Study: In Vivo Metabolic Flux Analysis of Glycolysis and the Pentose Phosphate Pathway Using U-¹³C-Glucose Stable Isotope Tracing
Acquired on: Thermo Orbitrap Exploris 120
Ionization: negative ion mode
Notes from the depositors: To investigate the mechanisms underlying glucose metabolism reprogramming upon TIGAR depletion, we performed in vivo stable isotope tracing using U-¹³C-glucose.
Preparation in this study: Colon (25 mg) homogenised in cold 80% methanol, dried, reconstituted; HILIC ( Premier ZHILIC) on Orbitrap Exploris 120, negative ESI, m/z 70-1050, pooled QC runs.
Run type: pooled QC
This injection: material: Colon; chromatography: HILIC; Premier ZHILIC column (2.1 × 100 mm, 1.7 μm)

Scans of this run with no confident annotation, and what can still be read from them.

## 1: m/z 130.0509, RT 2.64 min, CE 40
(130.052 11) [C5H8NO3- (precursor)]
(88.040 100) [C3H6NO2- (C2H2O lost)]
(58.038 10)
Likely N-acetylalanine, CC(=O)NC(C)C(=O)O (C5H9NO3, [M-H]-). The spectrum may be mixed.
Ranked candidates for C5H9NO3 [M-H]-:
- 78% N-acetylalanine, CC(=O)NC(C)C(=O)O
- 22% something else

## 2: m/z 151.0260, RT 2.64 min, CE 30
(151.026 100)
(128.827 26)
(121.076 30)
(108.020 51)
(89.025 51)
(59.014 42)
Likely formula C5H4N4O2 ([M-H]-, ion C5H3N4O2-).

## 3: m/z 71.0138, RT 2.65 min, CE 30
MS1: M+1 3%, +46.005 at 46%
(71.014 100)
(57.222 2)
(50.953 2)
Ion formula C3H3O2-; adduct and structure open. Possibly formed in the source.

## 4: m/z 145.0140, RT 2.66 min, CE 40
(138.087 24)
(127.004 26) [C5H3O4- (H2O lost)]
(115.004 76) [C4H3O4- (CH2O lost)]
(90.010 29)
(87.009 56) [C3H3O3- (C2H2O2 lost)]
(71.050 40)
(71.014 64) [C3H3O2- (C2H2O3 lost)]
(66.010 100)
(59.014 40) [C2H3O2- (C3H2O3 lost)]
(55.019 34) [C3H3O- (C2H2O4 lost)]
Ion formula C5H5O5-; adduct and structure open. This scan alone may not settle the call. The spectrum may be mixed.

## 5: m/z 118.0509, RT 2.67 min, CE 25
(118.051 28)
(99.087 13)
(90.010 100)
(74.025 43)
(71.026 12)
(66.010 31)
Ion formula C4H8NO3-; adduct and structure open. The spectrum may be mixed.

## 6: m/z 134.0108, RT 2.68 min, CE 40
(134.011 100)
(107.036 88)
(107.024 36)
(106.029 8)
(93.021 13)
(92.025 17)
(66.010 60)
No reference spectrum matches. No formula scored well. The spectrum may be mixed.

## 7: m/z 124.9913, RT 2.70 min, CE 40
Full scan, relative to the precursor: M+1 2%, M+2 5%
(124.992 100) [C2H5O4S- (precursor)]
(122.976 2)
(106.981 7) [C2H3O3S- (H2O lost)]
(94.981 29) [CH3O3S- (CH2O lost)]
(79.957 37)
(59.014 2) [C2H3O2- (H2O2S lost)]
Likely Isethionic acid, O=S(=O)(O)CCO (C2H6O4S, [M-H]-).
Ranked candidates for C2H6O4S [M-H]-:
- 88% Isethionic acid, O=S(=O)(O)CCO
- 12% something else

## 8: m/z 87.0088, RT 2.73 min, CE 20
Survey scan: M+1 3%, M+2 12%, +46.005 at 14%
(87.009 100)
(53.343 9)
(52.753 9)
Ion formula C3H3O3-; adduct and structure open. This scan alone may not settle the call.

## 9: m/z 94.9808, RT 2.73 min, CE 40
(94.981 100) [CH3O3S- (precursor)]
(79.957 23)
(79.879 6)
(76.970 59) [CHO2S- (H2O lost)]
Likely formula CH4O3S ([M-H]-, ion CH3O3S-).
Ranked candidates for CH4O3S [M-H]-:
- 35% Methanesulfonic acid, CS(=O)(=O)O
- 8% C=S(=O)(O)O
- 3% methanesulfinoperoxoic acid, CS(=O)OO
- 54% something else

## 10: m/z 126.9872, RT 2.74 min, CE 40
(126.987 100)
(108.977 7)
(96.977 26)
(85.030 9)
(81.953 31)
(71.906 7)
Likely inorganic or metal-containing ion. The spectrum may be mixed.

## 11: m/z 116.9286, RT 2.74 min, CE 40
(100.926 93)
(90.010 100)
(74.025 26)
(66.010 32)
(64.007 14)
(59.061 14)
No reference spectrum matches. No formula scored well.

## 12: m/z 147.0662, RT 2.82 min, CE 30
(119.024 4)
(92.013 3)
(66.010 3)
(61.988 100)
Ion formula C6H11O4-; adduct and structure open. Some main peaks are unassigned, so the spectrum may be mixed. The spectrum may be mixed.

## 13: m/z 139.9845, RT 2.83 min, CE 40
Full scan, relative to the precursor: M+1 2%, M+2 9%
(139.985 87) [C2H6NO2S2- (precursor)]
(96.943 5) [HO2S2- (C2H5N lost)]
(95.935 100)
(76.023 9) [C2H6NS- (O2S lost)]
(59.014 2)
Tentatively [hydroxysulfonothioyl(methyl)amino]methane, CN(C)S(=O)(O)=S (C2H7NO2S2, [M-H]-).
Ranked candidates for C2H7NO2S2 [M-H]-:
- 51% [hydroxysulfonothioyl(methyl)amino]methane, CN(C)S(=O)(O)=S
- 12% Thiotaurine, NCCS(=O)(O)=S
- 4% (hydroxysulfonothioylamino)ethane, CCNS(=O)(O)=S
- 33% something else

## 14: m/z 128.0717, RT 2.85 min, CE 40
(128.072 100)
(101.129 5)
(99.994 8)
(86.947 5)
Ion formula C6H10NO2-; adduct and structure open. The spectrum may be mixed.

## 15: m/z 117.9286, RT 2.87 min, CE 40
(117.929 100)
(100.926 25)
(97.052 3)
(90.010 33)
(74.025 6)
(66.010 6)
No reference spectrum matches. No formula scored well. The spectrum may be mixed.

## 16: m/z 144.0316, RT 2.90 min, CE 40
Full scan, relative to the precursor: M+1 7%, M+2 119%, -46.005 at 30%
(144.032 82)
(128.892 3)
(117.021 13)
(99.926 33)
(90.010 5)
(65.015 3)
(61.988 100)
Best ion formula, uncertain: C6H2N5-. Some main peaks are unassigned, so the spectrum may be mixed.

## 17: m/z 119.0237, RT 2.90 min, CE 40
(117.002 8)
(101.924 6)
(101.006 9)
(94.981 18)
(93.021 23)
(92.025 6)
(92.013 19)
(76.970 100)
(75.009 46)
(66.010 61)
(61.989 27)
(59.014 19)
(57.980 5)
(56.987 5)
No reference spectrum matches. No formula scored well. Small ions: 75.009 C2H3O3-, 59.014 C2H3O2-. The spectrum may be mixed.

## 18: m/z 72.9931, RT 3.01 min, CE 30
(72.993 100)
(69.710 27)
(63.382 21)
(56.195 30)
Ion formula C2HO3-; adduct and structure open. Another ion of the same compound would help confirm this. The spectrum may be mixed.

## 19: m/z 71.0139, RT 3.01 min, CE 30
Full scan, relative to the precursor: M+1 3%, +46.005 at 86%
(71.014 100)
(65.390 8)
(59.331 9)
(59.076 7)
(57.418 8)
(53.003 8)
Ion formula C3H3O2-; adduct and structure open. Possibly formed in the source.

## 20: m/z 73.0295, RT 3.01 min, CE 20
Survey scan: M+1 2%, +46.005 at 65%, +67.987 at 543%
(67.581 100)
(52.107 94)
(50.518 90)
Ion formula C3H5O2-; adduct and structure open. Possibly formed in the source. Some main peaks are unassigned, so the spectrum may be mixed.

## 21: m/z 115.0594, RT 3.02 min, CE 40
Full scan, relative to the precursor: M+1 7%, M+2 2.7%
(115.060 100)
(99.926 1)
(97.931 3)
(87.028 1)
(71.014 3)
Ion formula C5H8NO2-; adduct and structure open. The selected precursor is its M+1 isotope peak.

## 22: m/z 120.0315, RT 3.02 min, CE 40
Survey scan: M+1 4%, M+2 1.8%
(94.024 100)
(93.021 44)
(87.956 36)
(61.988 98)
Best ion formula, uncertain: C4H2N5-. This scan alone may not settle the call. Some main peaks are unassigned, so the spectrum may be mixed.
